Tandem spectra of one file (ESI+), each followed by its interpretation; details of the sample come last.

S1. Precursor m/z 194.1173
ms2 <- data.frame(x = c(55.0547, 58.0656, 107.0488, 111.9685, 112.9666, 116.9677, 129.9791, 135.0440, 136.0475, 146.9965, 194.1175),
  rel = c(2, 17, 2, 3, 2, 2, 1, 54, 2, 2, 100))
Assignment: [M]+ of C11H16NO2; best candidate, uncertain: (4-carboxyphenyl)methyl-trimethylazanium, C[N+](C)(C)Cc1ccc(C(=O)O)cc1. Confidence 0.58. Eluted at 327 s.
Structure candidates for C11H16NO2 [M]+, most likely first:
- (4-carboxyphenyl)methyl-trimethylazanium, C[N+](C)(C)Cc1ccc(C(=O)O)cc1, p=58%
- (3-carboxyphenyl)methyl-trimethylazanium, C[N+](C)(C)Cc1cccc(C(=O)O)c1, p=6%
- not listed, p=36%
Peak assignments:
- m/z 194.1175 precursor
- m/z 135.0440 C8H7O2+ loss of C3H9N
- m/z 107.0488 C7H7O+ loss of C4H9NO
- m/z 58.0656 C3H8N+

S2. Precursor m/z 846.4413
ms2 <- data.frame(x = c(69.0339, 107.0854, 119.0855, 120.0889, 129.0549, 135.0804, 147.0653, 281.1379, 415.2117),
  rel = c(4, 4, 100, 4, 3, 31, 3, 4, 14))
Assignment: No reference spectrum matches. No confident formula. Small ions: 135.0804 C9H11O+, 119.0855 C9H11+. Eluted at 333 s.

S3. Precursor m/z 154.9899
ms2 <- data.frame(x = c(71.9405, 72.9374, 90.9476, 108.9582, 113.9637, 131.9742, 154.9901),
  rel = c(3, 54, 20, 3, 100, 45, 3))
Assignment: Reads as inorganic or metal-containing ion. Confidence 0.80. Eluted at 333 s.

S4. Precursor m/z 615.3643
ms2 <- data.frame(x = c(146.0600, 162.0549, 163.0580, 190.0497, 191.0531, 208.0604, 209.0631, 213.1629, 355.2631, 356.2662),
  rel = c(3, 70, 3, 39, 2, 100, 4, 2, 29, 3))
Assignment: Tentative composition C34H51N2O8+. Likely class: Steroids and steroid derivatives. Confidence 0.65. Eluted at 335 s.
Peak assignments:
- m/z 355.2631 C24H35O2+
- m/z 208.0604 C10H10NO4+
- m/z 190.0497 C10H8NO3+
- m/z 162.0549 C9H8NO2+

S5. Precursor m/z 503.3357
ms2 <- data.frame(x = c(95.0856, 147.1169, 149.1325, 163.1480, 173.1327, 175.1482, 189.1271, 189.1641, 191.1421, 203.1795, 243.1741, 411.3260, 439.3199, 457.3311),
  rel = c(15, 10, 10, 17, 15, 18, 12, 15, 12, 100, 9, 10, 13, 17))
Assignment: Likely Medicagenic acid, CC1(C)CCC2(C(=O)O)CCC3(C)C(=CCC4C5(C)CC(O)C(O)C(C)(C(=O)O)C5CCC43C)C2C1 or a close isomer (C30H46O6, [M+H]+). Likely class: Prenol lipids. Confidence 0.84. Eluted at 335 s.
Structure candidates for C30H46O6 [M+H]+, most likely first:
- Medicagenic acid, CC1(C)CCC2(C(=O)O)CCC3(C)C(=CCC4C5(C)CC(O)C(O)C(C)(C(=O)O)C5CCC43C)C2C1, p=48%
- not listed, p=52%
Peak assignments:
- m/z 457.3311 C29H45O4+ loss of CH2O2
- m/z 439.3199 C29H43O3+ loss of CH2O2 + H2O
- m/z 411.3260 C28H43O2+ loss of C2H4O4
- m/z 243.1741 C17H23O+
- m/z 203.1795 C15H23+
- m/z 191.1421 C13H19O+
- m/z 189.1641 C14H21+
- m/z 189.1271 C13H17O+
- m/z 175.1482 C13H19+
- m/z 173.1327 C13H17+
- m/z 163.1480 C12H19+
- m/z 149.1325 C11H17+
- m/z 147.1169 C11H15+
- m/z 95.0856 C7H11+

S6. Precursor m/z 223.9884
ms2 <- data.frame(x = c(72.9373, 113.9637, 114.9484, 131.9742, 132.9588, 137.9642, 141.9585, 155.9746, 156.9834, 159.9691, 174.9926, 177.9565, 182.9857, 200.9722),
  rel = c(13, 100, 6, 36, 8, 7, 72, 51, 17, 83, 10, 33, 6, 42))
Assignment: Reads as inorganic or metal-containing ion. Confidence 0.80. Eluted at 338 s.

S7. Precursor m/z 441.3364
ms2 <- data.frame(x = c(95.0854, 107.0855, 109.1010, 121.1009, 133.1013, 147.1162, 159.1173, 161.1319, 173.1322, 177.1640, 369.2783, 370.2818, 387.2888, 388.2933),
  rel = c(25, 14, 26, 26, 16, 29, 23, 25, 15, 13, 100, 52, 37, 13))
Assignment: Ion formula C29H45O3+; adduct and structure open. A better scan would help confirm this. Confidence 0.96. Eluted at 339 s.
Peak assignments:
- m/z 387.2888 C25H39O3+ loss of C4H6
- m/z 369.2783 C25H37O2+ loss of C4H8O
- m/z 177.1640 C13H21+
- m/z 173.1322 C13H17+
- m/z 161.1319 C12H17+
- m/z 159.1173 C12H15+
- m/z 147.1162 C11H15+
- m/z 133.1013 C10H13+
- m/z 121.1009 C9H13+
- m/z 109.1010 C8H13+
- m/z 107.0855 C8H11+
- m/z 95.0854 C7H11+

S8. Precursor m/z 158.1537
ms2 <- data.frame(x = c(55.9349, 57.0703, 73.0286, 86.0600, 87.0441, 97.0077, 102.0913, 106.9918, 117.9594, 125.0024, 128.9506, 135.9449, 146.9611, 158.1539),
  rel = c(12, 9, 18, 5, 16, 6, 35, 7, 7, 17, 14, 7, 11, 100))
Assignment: C9H20NO+; most likely C9H19NO as [M+H]+. No structure assigned. Eluted at 340 s.

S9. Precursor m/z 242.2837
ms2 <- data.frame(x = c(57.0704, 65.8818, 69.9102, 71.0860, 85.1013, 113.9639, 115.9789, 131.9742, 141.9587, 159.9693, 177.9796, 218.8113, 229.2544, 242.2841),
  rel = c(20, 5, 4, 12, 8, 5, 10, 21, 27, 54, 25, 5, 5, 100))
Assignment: Ion formula C16H36N+; adduct and structure open. Eluted at 340 s.

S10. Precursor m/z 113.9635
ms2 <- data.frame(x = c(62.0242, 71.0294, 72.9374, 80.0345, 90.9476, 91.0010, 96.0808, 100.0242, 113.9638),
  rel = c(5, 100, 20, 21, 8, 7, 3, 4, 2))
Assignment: Probably not a sample metabolite as such: iron adduct ion, FeC2H4NO+. A better scan would help confirm this. Confidence 0.95. Eluted at 341 s.

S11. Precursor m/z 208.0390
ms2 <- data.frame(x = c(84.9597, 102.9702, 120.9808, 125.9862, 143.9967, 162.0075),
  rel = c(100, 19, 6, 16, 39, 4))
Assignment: Probably not a sample metabolite as such: calcium adduct ion, CaC7H10N3O2+. Confidence 0.80. Eluted at 342 s.

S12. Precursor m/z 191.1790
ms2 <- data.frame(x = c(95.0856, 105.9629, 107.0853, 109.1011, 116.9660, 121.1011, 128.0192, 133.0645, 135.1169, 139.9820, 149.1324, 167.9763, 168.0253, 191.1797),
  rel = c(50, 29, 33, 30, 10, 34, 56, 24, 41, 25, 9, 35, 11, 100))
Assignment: Tentative composition C14H23+. Confidence 0.81. Eluted at 344 s.
Peak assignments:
- m/z 191.1797 precursor
- m/z 149.1324 C11H17+ loss of C3H6
- m/z 135.1169 C10H15+ loss of C4H8
- m/z 121.1011 C9H13+ loss of C5H10
- m/z 109.1011 C8H13+ loss of C6H10
- m/z 107.0853 C8H11+ loss of C6H12
- m/z 95.0856 C7H11+ loss of C7H12

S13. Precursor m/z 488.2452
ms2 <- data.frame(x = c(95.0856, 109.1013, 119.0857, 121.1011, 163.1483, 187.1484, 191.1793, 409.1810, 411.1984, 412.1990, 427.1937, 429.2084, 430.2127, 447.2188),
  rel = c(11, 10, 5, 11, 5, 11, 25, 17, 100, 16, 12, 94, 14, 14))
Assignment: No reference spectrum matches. No confident formula. Small ions: 163.1483 C12H19+, 121.1011 C9H13+, 119.0857 C9H11+, 109.1013 C8H13+, 95.0856 C7H11+. Eluted at 345 s.

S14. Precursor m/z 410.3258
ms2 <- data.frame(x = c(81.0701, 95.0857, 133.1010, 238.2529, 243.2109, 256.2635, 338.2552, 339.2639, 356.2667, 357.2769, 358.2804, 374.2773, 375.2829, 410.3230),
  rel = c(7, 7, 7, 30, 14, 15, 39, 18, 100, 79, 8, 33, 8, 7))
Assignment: Ion formula C24H44NO4+; adduct and structure open. Some main peaks are unassigned, so the spectrum may be mixed. Eluted at 346 s.

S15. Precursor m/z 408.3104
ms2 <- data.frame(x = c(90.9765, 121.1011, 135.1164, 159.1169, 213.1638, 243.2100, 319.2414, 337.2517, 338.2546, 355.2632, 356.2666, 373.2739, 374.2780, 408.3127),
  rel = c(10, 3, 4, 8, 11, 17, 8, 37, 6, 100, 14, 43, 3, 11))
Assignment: Tentatively 7alpha-hydroxy-3-oxo-5beta-cholan-24-oate, CC(CCC(=O)O)C1CCC2C3C(O)CC4CC(=O)CCC4(C)C3CCC12C or a related isomer (C24H38O4, [M+NH4]+). Likely class: Steroids and steroid derivatives. Confidence 0.66. Eluted at 347 s.
Structure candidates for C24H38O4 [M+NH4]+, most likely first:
- Apocholic acid, CC(CCC(=O)O)C1CCC2=C3CCC4CC(O)CCC4(C)C3CC(O)C21C, p=30%
- 7alpha-hydroxy-3-oxo-5beta-cholan-24-oate, CC(CCC(=O)O)C1CCC2C3C(O)CC4CC(=O)CCC4(C)C3CCC12C, p=12%
- not listed, p=58%
Peak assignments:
- m/z 408.3127 precursor
- m/z 373.2739 C24H37O3+ loss of H2O + NH3
- m/z 355.2632 C24H35O2+ loss of 2 H2O + NH3
- m/z 337.2517 C24H33O+ loss of H9NO3
- m/z 319.2414 C24H31+ loss of H11NO4
- m/z 243.2100 C18H27+
- m/z 213.1638 C16H21+
- m/z 159.1169 C12H15+

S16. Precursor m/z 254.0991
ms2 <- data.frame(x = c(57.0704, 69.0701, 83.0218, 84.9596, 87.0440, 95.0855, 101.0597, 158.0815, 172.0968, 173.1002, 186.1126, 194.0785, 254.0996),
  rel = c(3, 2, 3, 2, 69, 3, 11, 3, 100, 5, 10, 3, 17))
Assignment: [M+Na]+ of C10H17NO5; best candidate, uncertain: 2-[acetyl(2-acetyloxyethyl)amino]ethyl acetate, CC(=O)OCCN(CCOC(C)=O)C(C)=O. Likely class: Carboxylic acids and derivatives. Confidence 0.65. Eluted at 348 s.
Structure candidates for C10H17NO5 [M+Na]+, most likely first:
- 2-[acetyl(2-acetyloxyethyl)amino]ethyl acetate, CC(=O)OCCN(CCOC(C)=O)C(C)=O, p=65%
- not listed, p=35%
Peak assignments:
- m/z 254.0996 precursor
- m/z 186.1126 C9H16NO3+ loss of CHNaO2
- m/z 172.0968 C8H14NO3+ loss of C2H3NaO2
- m/z 101.0597 C5H9O2+
- m/z 87.0440 C4H7O2+

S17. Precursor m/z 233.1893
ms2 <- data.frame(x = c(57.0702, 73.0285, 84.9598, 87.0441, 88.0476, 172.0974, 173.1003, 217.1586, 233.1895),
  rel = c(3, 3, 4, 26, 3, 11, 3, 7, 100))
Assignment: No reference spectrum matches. No confident formula. Small ions: 57.0702 C4H9+. Eluted at 348 s.

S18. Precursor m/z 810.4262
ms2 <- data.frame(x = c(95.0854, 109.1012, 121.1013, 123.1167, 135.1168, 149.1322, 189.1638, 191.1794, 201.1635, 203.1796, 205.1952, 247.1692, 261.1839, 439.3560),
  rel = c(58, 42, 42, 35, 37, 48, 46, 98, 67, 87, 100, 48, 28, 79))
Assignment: Tentative composition C41H64NO15+. Confidence 0.62. Eluted at 350 s.
Structure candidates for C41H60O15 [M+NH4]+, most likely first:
- Betavulgaroside II, CC1(C)CCC2(C(=O)O)CCC3(C)C(=CCC4C5(C)CCC(OC6OC(C(=O)O)C7OC(O)(C(=O)O)C(OCC(=O)O)OC7C6O)C(C)(C)C5CCC43C)C2C1, p=19%
- CC1(C)CCC2(C(=O)OC3OC(C(=O)O)C(O)C(O)C3O)CCC3(C)C(=CCC4C5(C)CCC(OC6OC(C(=O)O)C(=O)OC6O)C(C)(C)C5CCC43C)C2C1 (in silico), p=3%
- not listed, p=78%
Peak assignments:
- m/z 439.3560 C30H47O2+
- m/z 261.1839 C17H25O2+
- m/z 247.1692 C16H23O2+
- m/z 205.1952 C15H25+
- m/z 203.1796 C15H23+
- m/z 201.1635 C15H21+
- m/z 191.1794 C14H23+
- m/z 189.1638 C14H21+
- m/z 149.1322 C11H17+
- m/z 135.1168 C10H15+
- m/z 123.1167 C9H15+
- m/z 121.1013 C9H13+
- m/z 109.1012 C8H13+
- m/z 95.0854 C7H11+

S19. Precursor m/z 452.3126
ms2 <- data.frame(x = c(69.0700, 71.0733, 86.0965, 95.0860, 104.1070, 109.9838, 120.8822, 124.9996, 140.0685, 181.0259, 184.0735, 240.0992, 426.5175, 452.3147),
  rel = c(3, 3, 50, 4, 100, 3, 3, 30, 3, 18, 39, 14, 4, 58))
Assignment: C22H47NO6P+; most likely C22H46NO6P as [M+H]+. No structure assigned. Confidence 0.97. Eluted at 350 s.
Peak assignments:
- m/z 452.3147 precursor
- m/z 240.0992 C8H19NO5P+
- m/z 184.0735 C5H15NO4P+
- m/z 181.0259 C5H10O5P+
- m/z 124.9996 C2H6O4P+
- m/z 104.1070 C5H14NO+
- m/z 95.0860 C7H11+
- m/z 86.0965 C5H12N+

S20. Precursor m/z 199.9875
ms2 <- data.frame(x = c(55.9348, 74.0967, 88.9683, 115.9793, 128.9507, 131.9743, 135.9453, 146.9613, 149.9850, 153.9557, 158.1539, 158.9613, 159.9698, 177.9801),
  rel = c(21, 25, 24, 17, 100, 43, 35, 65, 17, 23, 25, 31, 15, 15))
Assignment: Reads as inorganic or metal-containing ion. Confidence 0.80. Eluted at 352 s.

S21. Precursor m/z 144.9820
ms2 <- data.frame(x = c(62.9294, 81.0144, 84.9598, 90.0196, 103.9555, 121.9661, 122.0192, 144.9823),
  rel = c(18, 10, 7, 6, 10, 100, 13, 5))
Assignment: Reads as inorganic or metal-containing ion. Confidence 0.80. Eluted at 354 s.

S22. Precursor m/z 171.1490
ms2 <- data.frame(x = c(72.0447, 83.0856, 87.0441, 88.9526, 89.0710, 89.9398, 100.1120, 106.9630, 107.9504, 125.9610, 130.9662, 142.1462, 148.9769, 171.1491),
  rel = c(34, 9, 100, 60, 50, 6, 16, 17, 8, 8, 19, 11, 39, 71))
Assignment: C9H19N2O+; most likely C9H18N2O as [M+H]+. No structure assigned. Some main peaks are unassigned, so the spectrum may be mixed. Eluted at 354 s.

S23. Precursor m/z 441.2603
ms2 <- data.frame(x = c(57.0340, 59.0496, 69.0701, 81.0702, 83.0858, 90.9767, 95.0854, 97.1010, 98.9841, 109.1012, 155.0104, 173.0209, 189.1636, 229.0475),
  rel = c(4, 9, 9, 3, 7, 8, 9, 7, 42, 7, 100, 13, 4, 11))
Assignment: A weak lead: LPG O-14:1, C20H41O8P, [M+H]+. Confidence 0.62. Eluted at 355 s.
Peak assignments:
- m/z 229.0475 C6H14O7P+
- m/z 173.0209 C3H10O6P+
- m/z 155.0104 C3H8O5P+
- m/z 109.1012 C8H13+
- m/z 98.9841 H4O4P+
- m/z 97.1010 C7H13+
- m/z 95.0854 C7H11+
- m/z 83.0858 C6H11+
- m/z 69.0701 C5H9+
- m/z 59.0496 C3H7O+

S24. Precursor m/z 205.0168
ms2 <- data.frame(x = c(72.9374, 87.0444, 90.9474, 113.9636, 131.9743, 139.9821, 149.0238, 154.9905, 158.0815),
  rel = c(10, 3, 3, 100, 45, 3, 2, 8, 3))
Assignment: Reads as inorganic or metal-containing ion. Confidence 0.80. Eluted at 357 s.

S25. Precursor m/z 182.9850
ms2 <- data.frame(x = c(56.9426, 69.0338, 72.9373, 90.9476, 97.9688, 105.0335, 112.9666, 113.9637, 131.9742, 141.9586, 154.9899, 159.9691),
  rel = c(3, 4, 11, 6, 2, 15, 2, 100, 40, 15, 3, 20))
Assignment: Reads as inorganic or metal-containing ion. Confidence 0.80. Eluted at 360 s.

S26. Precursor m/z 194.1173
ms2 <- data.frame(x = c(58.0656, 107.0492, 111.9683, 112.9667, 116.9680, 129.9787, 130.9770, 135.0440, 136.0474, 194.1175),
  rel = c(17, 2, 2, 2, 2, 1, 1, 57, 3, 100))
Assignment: [M]+ of C11H16NO2; best candidate, uncertain: (4-carboxyphenyl)methyl-trimethylazanium, C[N+](C)(C)Cc1ccc(C(=O)O)cc1. Confidence 0.58. Eluted at 360 s.
Structure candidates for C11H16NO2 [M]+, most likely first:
- (4-carboxyphenyl)methyl-trimethylazanium, C[N+](C)(C)Cc1ccc(C(=O)O)cc1, p=58%
- (3-carboxyphenyl)methyl-trimethylazanium, C[N+](C)(C)Cc1cccc(C(=O)O)c1, p=6%
- not listed, p=36%
Peak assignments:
- m/z 194.1175 precursor
- m/z 135.0440 C8H7O2+ loss of C3H9N
- m/z 107.0492 C7H7O+ loss of C4H9NO
- m/z 58.0656 C3H8N+

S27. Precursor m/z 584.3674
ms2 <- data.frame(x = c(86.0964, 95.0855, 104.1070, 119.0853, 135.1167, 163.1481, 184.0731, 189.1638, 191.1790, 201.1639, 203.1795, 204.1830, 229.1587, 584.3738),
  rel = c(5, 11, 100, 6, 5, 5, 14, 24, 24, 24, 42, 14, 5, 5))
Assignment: Tentative composition C31H55NO7P+. A better scan would help confirm this. Confidence 0.68. Eluted at 361 s.
Peak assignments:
- m/z 584.3738 precursor
- m/z 229.1587 C16H21O+
- m/z 203.1795 C15H23+
- m/z 201.1639 C15H21+
- m/z 191.1790 C14H23+
- m/z 189.1638 C14H21+
- m/z 184.0731 C5H15NO4P+
- m/z 163.1481 C12H19+
- m/z 135.1167 C10H15+
- m/z 119.0853 C9H11+
- m/z 104.1070 C5H14NO+
- m/z 95.0855 C7H11+
- m/z 86.0964 C5H12N+

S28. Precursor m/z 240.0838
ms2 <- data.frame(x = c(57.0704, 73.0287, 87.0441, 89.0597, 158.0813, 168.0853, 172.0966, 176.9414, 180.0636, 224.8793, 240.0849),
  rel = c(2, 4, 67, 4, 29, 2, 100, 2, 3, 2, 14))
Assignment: Tentative composition C9H15NNaO5+. Another ion of the same compound would help confirm this. Confidence 0.86. Eluted at 362 s.
Peak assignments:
- m/z 240.0849 precursor
- m/z 172.0966 C8H14NO3+ loss of CHNaO2
- m/z 158.0813 C7H12NO3+ loss of C2H3NaO2
- m/z 89.0597 C4H9O2+
- m/z 87.0441 C4H7O2+

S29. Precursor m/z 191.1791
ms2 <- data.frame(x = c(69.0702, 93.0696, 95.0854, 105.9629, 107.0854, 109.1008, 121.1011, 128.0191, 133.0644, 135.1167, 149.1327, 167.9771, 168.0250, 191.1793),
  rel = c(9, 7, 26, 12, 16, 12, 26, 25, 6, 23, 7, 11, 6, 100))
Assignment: Tentative composition C14H23+. Confidence 0.81. Eluted at 365 s.
Peak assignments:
- m/z 191.1793 precursor
- m/z 149.1327 C11H17+ loss of C3H6
- m/z 135.1167 C10H15+ loss of C4H8
- m/z 121.1011 C9H13+ loss of C5H10
- m/z 109.1008 C8H13+ loss of C6H10
- m/z 107.0854 C8H11+ loss of C6H12
- m/z 95.0854 C7H11+ loss of C7H12
- m/z 93.0696 C7H9+ loss of C7H14
- m/z 69.0702 C5H9+

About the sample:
Species: Mus musculus
MS platform: Q Exactive
Preparation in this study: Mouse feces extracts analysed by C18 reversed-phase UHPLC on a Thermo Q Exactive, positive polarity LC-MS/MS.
Material: feces
Medium: normal chow diet
Genotype: Fpr1 knockout
Study: SEED - Fpr1
